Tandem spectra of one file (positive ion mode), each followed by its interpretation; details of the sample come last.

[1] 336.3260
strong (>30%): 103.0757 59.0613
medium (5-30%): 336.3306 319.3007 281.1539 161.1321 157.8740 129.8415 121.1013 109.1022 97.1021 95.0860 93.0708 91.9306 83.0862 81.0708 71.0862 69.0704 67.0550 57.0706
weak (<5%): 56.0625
Ion formula C22H42NO+; adduct and structure open. This scan alone may not settle the call. Some main peaks are unassigned, so the spectrum may be mixed. RT 4.5 min.

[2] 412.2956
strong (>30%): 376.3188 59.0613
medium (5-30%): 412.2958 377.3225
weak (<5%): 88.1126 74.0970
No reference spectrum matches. Formula: undetermined. Precursor loses HCl to 376.3188. Low-mass fragments fit 59.0613 C2H7N2+. RT 4.5 min.

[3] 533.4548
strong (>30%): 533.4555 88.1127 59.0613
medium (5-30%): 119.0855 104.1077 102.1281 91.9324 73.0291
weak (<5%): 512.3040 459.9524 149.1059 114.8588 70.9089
Ion formula C32H62NaO4+; adduct and structure open. This ion alone may not settle the call. Some main peaks are unassigned, so the spectrum may be mixed. RT 4.5 min.

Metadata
Organism: Homo sapiens
Instrument: Q-Exactive
Preparation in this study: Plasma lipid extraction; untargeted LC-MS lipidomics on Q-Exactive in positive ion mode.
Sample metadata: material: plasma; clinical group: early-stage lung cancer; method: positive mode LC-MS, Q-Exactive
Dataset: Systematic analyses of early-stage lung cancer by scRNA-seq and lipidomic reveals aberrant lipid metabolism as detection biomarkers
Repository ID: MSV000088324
